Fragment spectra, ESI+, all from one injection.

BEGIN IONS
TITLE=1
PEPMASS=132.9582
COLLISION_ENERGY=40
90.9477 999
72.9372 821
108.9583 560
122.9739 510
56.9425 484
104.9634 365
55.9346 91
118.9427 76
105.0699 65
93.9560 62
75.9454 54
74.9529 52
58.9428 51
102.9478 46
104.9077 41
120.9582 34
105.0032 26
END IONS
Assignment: Reads as inorganic or metal-containing ion. (p = 0.80). RT 11.9 min.

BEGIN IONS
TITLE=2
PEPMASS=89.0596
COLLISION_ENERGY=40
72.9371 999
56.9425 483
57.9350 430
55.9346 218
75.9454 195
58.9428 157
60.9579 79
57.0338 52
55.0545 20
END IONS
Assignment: Reads as inorganic or metal-containing ion. (p = 0.80) The spectrum may be mixed. RT 11.9 min.

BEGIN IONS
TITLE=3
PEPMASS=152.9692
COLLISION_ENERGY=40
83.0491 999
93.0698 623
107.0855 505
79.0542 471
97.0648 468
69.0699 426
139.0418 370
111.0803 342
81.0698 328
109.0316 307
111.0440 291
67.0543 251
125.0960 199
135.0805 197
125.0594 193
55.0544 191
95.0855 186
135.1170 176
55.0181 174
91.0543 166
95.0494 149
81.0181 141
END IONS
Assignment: Unassigned. RT 12.0 min.

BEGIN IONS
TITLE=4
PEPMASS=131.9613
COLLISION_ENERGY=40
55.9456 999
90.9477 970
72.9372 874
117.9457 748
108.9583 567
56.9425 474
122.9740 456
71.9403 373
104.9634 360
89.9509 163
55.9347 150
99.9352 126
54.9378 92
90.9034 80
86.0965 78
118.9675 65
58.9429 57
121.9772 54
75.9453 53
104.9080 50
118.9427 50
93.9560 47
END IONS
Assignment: Reads as inorganic or metal-containing ion. (p = 0.80). RT 12.0 min.

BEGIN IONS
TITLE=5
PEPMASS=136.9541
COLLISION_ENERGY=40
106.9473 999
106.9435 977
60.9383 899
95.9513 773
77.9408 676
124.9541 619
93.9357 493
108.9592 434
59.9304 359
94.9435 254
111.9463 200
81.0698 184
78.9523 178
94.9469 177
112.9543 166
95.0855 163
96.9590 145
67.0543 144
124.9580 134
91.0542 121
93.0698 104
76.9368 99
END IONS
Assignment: Reads as inorganic or metal-containing ion. (p = 0.80). RT 12.0 min.

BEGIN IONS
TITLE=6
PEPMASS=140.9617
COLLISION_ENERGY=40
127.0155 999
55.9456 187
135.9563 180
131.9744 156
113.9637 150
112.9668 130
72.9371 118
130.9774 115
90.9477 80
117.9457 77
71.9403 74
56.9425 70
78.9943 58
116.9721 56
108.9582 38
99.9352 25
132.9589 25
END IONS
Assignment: Reads as inorganic or metal-containing ion. (p = 0.80) The spectrum may be mixed. RT 12.0 min.

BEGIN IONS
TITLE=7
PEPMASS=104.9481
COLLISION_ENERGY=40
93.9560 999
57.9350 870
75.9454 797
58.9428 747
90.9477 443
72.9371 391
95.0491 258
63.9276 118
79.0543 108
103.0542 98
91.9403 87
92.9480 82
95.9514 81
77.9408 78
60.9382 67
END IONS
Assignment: Reads as inorganic or metal-containing ion. (p = 0.80). RT 12.0 min.

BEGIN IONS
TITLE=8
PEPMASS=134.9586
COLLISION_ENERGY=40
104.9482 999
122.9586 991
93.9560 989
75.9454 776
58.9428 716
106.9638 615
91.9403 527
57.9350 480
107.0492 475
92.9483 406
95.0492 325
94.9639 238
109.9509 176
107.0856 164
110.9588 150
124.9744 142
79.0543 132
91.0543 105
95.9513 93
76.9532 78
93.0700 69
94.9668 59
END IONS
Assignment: Reads as inorganic or metal-containing ion. (p = 0.80). RT 12.0 min.

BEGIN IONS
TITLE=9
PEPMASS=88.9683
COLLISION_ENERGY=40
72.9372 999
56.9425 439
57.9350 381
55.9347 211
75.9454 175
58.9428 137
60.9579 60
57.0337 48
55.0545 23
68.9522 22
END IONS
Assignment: Reads as inorganic or metal-containing ion. (p = 0.80) The spectrum may be mixed. RT 12.0 min.

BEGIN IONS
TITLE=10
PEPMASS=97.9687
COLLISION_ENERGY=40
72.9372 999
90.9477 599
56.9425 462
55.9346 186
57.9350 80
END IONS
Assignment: Reads as inorganic or metal-containing ion. (p = 0.80). RT 12.0 min.

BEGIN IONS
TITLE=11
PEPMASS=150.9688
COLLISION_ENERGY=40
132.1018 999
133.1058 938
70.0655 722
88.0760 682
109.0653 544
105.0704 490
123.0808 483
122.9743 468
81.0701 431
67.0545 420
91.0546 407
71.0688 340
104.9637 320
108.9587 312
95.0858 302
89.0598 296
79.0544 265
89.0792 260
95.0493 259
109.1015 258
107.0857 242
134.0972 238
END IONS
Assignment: Neutral losses: CO to 122.9743, C2H2O to 108.9587, CH2O2 to 104.9637. RT 12.0 min.

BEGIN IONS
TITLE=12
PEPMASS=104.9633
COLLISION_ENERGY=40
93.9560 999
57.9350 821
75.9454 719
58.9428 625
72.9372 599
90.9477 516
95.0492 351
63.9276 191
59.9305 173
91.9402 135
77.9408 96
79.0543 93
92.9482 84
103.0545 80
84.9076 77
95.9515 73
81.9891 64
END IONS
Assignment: Reads as inorganic or metal-containing ion. (p = 0.80) The spectrum may be mixed. RT 12.0 min.

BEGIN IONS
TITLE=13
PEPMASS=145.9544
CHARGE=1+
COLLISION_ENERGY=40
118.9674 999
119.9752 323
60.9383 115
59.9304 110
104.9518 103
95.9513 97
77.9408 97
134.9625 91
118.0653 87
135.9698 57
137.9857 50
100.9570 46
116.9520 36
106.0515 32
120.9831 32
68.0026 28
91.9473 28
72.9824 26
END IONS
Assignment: Reads as inorganic or metal-containing ion. (p = 0.80). RT 12.0 min.

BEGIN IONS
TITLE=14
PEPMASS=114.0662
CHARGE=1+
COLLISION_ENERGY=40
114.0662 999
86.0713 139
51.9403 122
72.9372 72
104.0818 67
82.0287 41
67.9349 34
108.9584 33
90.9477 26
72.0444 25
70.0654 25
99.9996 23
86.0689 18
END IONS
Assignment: Neutral losses: CO to 86.0713. Tentative composition C4H8N3O+. RT 12.0 min.

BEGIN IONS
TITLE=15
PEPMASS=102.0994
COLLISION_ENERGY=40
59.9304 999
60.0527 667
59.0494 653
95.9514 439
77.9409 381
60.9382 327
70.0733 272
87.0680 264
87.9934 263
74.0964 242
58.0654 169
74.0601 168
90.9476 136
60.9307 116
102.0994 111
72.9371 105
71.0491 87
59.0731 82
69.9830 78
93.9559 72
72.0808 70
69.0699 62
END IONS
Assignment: Neutral losses: C3H6 to 60.0527. The spectrum may be mixed. RT 12.0 min.

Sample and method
Organism: Homo sapiens
Mass spectrometer: Thermo Q Exactive HF-X Orbitrap
Run details: method: reversed phase C18, positive mode; treatment: beta-glucan; material: monocytes (cultured cells); chromatography: Reversed phase; ACQUITY UPLC BEH C18 (100 x 2.1mm,1.7um); sample source: Cultured cells
Dataset: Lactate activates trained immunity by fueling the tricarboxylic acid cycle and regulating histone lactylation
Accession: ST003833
